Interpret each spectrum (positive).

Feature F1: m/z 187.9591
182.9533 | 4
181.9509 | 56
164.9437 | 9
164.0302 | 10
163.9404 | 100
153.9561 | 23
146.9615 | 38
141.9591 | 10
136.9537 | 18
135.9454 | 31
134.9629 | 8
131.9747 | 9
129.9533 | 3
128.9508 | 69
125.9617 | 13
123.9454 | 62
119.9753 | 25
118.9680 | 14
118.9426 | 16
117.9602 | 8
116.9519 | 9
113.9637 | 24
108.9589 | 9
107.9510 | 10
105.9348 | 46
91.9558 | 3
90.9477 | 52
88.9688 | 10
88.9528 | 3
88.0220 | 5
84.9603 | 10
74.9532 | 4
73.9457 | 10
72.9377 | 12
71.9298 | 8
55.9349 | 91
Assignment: Likely inorganic or metal-containing ion. Estimated probability 0.80. RT = 9.2 min

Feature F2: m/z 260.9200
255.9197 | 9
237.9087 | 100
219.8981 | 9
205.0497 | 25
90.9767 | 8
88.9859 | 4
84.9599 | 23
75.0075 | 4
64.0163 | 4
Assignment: Likely inorganic or metal-containing ion. Estimated probability 0.80. RT = 9.2 min

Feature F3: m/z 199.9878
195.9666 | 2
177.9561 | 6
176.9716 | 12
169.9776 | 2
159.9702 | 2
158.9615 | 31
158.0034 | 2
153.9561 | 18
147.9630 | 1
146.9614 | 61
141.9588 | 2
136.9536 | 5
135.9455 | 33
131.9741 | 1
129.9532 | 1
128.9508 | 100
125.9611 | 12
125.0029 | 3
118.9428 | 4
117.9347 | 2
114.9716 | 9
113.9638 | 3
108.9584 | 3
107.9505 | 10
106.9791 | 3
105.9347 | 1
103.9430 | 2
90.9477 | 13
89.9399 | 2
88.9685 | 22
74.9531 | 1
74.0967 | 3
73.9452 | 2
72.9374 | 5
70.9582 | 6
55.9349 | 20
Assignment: Likely inorganic or metal-containing ion. Estimated probability 0.80. RT = 9.2 min

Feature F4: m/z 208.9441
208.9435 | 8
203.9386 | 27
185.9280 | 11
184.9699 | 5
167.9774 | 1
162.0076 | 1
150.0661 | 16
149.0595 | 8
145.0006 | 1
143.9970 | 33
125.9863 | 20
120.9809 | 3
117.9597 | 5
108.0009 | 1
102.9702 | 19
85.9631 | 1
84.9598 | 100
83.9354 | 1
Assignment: Likely inorganic or metal-containing ion. Estimated probability 0.80. RT = 9.2 min

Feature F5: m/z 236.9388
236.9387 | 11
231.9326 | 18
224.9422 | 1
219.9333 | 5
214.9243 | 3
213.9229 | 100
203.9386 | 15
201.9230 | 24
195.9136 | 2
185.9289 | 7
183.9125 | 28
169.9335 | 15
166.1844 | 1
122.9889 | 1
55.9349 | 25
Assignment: Likely inorganic or metal-containing ion. Estimated probability 0.80. RT = 9.3 min

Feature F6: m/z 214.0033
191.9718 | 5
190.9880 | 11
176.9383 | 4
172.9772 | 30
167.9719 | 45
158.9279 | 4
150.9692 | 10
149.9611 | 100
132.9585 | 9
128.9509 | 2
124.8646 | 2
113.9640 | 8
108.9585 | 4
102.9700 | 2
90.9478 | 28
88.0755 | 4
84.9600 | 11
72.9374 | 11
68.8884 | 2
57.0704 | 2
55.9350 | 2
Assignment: Likely inorganic or metal-containing ion. Estimated probability 0.80. RT = 9.3 min

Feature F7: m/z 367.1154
343.8830 | 10
285.8751 | 4
268.0650 | 3
267.0628 | 100 [C14H12NaO4+]
260.2985 | 3
90.9764 | 3
59.0496 | 4 [C3H7O+]
Assignment: C19H20NaO6+; most likely C19H20O6 as [M+Na]+. No structure assigned. Likely class: Coumarins and derivatives. Estimated probability 0.91. RT = 9.3 min.
Possible structures for C19H20O6 [M+Na]+ (probability): 0.23 Lasepitin, CC=C(C)C(=O)OC1c2c(ccc3ccc(=O)oc23)OC(C)(C)C1O; 0.05 Isolaserpitin, CC=C(C)C(=O)OC1C(O)c2c(ccc3ccc(=O)oc23)OC1(C)C; 0.72 other

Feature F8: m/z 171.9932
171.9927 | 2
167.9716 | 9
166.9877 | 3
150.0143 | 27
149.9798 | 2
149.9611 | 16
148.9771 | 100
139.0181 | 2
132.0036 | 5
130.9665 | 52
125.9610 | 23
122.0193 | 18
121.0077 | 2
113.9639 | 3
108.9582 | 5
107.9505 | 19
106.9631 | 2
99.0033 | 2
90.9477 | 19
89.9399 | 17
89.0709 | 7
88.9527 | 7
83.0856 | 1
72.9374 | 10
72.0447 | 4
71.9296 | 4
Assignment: Likely inorganic or metal-containing ion. Estimated probability 0.80. RT = 9.3 min

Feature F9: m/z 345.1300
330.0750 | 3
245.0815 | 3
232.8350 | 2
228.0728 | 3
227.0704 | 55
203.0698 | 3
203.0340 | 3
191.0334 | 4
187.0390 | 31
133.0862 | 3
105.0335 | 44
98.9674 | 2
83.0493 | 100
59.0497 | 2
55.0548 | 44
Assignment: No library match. No formula scored well. RT = 9.3 min

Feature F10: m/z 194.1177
194.1177 | 100 [C11H16NO2+ precursor]
170.9737 | 1
167.0705 | 13
149.0596 | 3 [C9H9O2+]
148.9773 | 1
136.0474 | 2
135.0441 | 54 [C8H7O2+]
130.9666 | 1
123.0806 | 1
117.9975 | 1
107.0491 | 2
95.0492 | 10 [C6H7O+]
89.0600 | 1
58.9609 | 2
58.0656 | 18 [C3H8N+]
Assignment: Tentatively (4-carboxyphenyl)methyl-trimethylazanium, C[N+](C)(C)Cc1ccc(C(=O)O)cc1 (C11H16NO2, [M]+). Estimated probability 0.55. RT = 9.3 min.
Possible structures for C11H16NO2 [M]+ (probability): 0.55 (4-carboxyphenyl)methyl-trimethylazanium, C[N+](C)(C)Cc1ccc(C(=O)O)cc1; 0.06 (3-carboxyphenyl)methyl-trimethylazanium, C[N+](C)(C)Cc1cccc(C(=O)O)c1; 0.39 other

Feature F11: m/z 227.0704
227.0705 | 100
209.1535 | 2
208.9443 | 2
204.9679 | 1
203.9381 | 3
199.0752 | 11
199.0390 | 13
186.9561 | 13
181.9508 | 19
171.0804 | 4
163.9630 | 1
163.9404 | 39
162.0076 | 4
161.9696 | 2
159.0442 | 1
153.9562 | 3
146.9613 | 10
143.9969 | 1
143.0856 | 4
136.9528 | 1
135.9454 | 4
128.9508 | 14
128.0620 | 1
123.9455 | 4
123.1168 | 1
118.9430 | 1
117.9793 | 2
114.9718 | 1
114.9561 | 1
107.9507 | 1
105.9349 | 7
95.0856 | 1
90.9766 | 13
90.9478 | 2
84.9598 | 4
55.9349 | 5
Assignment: Tentative composition C14H11O3+. RT = 9.3 min

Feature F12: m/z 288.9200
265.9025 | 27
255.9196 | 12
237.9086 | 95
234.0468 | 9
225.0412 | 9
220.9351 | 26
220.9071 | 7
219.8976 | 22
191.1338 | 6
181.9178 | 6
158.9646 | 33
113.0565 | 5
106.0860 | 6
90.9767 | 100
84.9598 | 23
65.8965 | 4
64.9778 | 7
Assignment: Likely inorganic or metal-containing ion. Estimated probability 0.80. RT = 9.3 min

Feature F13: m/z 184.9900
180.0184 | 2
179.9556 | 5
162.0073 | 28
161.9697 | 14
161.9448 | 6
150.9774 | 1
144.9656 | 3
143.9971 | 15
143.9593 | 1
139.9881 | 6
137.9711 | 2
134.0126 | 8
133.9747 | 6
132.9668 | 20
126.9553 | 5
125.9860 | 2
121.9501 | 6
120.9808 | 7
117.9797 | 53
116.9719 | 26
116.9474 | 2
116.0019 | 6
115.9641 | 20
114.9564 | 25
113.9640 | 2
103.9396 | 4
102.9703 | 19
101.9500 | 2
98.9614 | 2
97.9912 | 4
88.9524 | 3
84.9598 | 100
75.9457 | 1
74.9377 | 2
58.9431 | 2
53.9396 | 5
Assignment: Likely inorganic or metal-containing ion. Estimated probability 0.80. RT = 9.3 min

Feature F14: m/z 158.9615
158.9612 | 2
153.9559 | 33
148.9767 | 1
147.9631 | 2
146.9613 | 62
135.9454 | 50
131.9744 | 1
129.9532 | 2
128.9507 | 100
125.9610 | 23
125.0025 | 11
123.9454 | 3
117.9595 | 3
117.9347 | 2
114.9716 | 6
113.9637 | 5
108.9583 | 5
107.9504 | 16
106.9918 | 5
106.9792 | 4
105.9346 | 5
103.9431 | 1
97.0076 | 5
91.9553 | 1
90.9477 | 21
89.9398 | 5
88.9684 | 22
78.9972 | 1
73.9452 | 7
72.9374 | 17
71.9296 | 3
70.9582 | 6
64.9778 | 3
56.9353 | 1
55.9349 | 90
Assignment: Likely inorganic or metal-containing ion. Estimated probability 0.80. RT = 9.4 min

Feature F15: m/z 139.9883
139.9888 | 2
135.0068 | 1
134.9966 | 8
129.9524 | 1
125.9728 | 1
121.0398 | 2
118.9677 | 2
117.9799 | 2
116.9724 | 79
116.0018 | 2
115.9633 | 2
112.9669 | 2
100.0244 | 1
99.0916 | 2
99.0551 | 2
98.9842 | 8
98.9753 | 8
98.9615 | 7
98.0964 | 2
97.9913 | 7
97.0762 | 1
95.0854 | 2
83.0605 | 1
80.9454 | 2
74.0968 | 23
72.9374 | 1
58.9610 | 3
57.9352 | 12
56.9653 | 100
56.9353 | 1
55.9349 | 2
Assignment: Likely inorganic or metal-containing ion. Estimated probability 0.80. RT = 9.4 min

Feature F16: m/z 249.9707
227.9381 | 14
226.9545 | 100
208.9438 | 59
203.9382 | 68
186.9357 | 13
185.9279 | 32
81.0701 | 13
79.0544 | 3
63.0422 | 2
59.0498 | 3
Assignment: Likely inorganic or metal-containing ion. Estimated probability 0.80. RT = 9.4 min

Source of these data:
MS platform: Q-Exactive plus
Sample metadata: run type: standard; dose: concentration level 3; material: NIH standard mixture; method: MS1 resolution 17K, TOP4
Data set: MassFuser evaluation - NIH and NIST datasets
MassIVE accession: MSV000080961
